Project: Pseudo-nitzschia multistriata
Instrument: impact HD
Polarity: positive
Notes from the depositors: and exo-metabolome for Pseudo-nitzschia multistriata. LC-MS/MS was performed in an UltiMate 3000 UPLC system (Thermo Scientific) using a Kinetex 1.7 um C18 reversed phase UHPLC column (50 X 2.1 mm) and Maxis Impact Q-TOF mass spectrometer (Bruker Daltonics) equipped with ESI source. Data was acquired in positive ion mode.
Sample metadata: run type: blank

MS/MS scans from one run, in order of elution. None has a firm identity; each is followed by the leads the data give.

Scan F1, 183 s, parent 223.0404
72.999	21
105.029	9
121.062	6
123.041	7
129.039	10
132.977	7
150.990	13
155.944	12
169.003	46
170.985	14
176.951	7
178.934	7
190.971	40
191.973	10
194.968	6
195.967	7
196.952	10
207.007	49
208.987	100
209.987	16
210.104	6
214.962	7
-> Likely inorganic or metal-containing ion. Confidence 0.80.

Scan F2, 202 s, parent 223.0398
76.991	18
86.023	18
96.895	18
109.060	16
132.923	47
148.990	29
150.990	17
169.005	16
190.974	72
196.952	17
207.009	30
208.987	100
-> Likely inorganic or metal-containing ion. This scan alone may not settle the call. Confidence 0.78.

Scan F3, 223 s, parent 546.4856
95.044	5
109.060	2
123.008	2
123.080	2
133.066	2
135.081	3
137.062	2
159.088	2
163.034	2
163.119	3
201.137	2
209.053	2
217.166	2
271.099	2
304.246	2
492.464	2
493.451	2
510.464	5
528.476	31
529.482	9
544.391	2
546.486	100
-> Mass differences fit 2 H2O to 510.464.

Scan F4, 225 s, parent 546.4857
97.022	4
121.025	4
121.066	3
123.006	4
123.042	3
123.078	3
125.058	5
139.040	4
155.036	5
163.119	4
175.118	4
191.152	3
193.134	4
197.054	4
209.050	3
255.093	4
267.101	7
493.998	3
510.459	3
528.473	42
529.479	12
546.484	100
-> Mass differences fit H2O to 528.473.

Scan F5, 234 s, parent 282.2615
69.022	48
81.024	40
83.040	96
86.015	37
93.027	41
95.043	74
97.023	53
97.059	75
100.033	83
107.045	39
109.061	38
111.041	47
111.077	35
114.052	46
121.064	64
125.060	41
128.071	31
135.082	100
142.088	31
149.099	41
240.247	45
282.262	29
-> No annotation.

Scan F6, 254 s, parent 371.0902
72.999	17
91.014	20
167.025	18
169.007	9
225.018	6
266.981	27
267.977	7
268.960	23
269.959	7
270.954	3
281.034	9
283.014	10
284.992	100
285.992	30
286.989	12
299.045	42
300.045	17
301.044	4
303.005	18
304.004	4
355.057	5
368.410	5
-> Likely iron adduct ion: FeC14H23N2O6+. This scan alone may not settle the call. Confidence 0.71.

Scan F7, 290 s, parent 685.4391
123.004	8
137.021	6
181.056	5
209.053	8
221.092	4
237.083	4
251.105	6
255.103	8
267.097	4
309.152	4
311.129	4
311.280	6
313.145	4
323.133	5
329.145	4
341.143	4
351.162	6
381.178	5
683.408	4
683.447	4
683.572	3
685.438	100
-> Ion formula probably C42H63NaO4P+. Another ion of the same compound would help confirm this.

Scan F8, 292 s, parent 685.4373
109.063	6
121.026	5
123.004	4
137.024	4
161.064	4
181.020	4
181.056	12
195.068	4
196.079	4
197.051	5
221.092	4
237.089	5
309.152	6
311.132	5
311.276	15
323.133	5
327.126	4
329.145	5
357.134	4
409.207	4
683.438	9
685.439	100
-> Ion formula C42H63NaO4P+; adduct and structure open. Another ion of the same compound would help confirm this.

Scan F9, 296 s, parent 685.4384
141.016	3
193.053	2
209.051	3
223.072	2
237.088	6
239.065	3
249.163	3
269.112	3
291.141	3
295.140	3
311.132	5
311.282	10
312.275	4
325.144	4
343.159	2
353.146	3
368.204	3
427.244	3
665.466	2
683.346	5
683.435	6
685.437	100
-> Ion formula probably C42H63NaO4P+. Another ion of the same compound would help confirm this.

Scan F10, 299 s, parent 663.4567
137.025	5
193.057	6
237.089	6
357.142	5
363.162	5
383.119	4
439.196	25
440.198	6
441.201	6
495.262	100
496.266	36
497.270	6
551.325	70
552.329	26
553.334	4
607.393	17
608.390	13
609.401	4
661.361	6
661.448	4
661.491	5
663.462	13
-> Ion formula C42H64O4P+; adduct and structure open. This scan alone may not settle the call.

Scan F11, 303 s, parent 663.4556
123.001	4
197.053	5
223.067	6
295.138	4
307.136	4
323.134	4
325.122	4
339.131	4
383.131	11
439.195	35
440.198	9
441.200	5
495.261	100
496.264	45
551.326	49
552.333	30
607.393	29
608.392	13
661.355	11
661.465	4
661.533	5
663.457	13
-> Ion formula C42H64O4P+; adduct and structure open. This scan alone may not settle the call.

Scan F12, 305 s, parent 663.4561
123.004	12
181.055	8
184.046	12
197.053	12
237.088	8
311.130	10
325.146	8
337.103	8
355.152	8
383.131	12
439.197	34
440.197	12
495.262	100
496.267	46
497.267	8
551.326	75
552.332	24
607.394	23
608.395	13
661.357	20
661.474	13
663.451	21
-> Ion formula C42H64O4P+; adduct and structure open. This scan alone may not settle the call.

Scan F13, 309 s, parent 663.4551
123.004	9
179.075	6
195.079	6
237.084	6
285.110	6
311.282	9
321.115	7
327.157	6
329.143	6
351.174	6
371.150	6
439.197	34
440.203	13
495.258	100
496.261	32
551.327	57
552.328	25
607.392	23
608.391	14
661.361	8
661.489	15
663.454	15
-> Ion formula C42H64O4P+; adduct and structure open. This scan alone may not settle the call. Much of the strong signal is not assigned to this ion.

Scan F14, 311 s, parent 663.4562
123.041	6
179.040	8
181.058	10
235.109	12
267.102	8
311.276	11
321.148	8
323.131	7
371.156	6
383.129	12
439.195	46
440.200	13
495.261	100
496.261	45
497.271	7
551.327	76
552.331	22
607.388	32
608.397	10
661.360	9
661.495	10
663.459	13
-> Ion formula C42H64O4P+; adduct and structure open. This scan alone may not settle the call. Much of the strong signal is not assigned to this ion.

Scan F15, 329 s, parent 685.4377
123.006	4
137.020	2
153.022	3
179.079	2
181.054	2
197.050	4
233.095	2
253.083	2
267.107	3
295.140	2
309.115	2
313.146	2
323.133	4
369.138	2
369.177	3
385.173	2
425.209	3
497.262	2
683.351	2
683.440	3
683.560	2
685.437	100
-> Ion formula C42H63NaO4P+; adduct and structure open. Another ion of the same compound would help confirm this.

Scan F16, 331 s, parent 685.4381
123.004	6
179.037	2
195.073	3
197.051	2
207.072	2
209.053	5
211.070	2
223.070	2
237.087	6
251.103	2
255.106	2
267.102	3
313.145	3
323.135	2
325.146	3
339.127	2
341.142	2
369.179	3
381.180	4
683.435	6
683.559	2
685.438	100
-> Ion formula C42H63NaO4P+; adduct and structure open. Another ion of the same compound would help confirm this.

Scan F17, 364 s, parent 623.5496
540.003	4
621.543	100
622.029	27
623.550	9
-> Likely inorganic or metal-containing ion. Confidence 0.80.

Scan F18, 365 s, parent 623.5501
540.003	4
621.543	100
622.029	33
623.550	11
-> Likely inorganic or metal-containing ion. Confidence 0.80.

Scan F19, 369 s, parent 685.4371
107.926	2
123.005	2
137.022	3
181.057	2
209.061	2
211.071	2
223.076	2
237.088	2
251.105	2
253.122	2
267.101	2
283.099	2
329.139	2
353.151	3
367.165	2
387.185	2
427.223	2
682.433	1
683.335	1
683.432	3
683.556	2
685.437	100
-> Ion formula C42H63NaO4P+; adduct and structure open. Another ion of the same compound would help confirm this.

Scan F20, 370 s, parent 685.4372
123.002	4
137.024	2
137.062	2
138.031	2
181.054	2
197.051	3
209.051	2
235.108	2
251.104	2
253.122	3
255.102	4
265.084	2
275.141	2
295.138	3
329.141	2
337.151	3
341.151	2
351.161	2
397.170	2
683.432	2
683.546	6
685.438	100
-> Ion formula C42H63NaO4P+; adduct and structure open. Another ion of the same compound would help confirm this.

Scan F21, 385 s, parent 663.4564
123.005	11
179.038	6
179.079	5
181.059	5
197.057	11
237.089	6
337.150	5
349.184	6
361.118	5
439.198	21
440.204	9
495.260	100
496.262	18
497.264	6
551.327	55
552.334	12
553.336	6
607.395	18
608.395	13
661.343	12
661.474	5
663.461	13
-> Ion formula C42H64O4P+; adduct and structure open. This scan alone may not settle the call. Much of the strong signal is not assigned to this ion.

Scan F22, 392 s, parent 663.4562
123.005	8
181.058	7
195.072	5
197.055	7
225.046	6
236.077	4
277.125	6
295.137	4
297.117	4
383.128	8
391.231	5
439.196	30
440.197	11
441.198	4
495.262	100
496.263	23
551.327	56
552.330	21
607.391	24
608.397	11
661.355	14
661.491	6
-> Ion formula C42H64O4P+; adduct and structure open. This scan alone may not settle the call.
